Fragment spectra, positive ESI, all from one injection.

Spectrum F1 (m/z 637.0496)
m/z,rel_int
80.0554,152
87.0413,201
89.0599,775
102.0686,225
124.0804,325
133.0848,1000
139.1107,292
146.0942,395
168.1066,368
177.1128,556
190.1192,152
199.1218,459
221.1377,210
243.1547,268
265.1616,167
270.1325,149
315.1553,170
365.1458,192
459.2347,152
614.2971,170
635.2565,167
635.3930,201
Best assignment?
Fragments with one fitting formula: 89.0599 C4H9O2+. tR 4.6 min.

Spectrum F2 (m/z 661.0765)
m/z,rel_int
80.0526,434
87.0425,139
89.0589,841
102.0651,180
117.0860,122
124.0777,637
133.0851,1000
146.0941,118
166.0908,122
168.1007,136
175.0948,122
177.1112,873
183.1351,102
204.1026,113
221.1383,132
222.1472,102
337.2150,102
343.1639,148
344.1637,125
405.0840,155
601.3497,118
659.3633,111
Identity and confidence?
Fragments with one fitting formula: 102.0651 C3H8N3O+, 89.0589 C4H9O2+. tR 4.6 min.

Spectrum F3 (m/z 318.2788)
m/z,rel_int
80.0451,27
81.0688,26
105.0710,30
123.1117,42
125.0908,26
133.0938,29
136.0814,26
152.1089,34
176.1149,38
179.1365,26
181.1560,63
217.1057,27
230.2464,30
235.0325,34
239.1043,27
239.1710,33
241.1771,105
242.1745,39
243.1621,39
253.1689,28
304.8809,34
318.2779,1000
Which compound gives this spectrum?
Ion formula probably C21H36NO+. tR 5.1 min.

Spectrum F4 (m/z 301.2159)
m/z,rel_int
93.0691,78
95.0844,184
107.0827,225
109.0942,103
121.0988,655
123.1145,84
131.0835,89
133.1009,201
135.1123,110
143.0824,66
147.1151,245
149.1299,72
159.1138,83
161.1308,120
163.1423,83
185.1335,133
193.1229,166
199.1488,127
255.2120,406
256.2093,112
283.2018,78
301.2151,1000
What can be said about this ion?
The ion is C20H29O2+. tR 5.3 min.

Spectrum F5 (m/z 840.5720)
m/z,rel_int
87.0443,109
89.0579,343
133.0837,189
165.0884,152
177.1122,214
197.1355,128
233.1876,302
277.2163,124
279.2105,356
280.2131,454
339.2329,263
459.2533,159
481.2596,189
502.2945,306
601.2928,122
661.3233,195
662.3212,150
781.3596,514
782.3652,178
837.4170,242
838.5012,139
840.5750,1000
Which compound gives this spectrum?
Fragments with one fitting formula: 87.0443 C4H7O2+. tR 6.0 min.

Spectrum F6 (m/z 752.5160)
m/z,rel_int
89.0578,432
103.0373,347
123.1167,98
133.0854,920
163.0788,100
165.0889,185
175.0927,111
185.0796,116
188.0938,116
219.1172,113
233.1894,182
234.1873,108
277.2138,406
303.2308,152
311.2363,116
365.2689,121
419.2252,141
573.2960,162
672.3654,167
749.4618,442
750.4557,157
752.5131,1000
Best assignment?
Ion formula probably C38H74NO13+. tR 6.0 min.

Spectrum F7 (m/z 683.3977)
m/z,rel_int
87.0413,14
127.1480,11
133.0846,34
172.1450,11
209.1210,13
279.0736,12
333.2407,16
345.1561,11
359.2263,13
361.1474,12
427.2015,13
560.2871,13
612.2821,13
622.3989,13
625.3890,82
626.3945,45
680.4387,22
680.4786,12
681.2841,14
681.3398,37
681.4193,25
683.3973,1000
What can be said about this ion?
Fragments with one fitting formula: 127.1480 C9H19+. tR 6.0 min.

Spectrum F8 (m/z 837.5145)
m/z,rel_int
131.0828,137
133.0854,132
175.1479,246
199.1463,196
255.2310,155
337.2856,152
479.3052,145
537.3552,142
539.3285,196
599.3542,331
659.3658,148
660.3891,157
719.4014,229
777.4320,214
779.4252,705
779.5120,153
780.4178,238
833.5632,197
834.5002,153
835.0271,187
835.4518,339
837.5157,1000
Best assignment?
No annotation. tR 6.8 min.

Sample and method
Organism or sample type: Homo sapiens
Instrument: maXis impact HD
Material: stool (fecal swab)
Method: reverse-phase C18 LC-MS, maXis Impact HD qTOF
Extract: 90% ethanol-water
Title: American Gut Phase 1 - Metabolomics
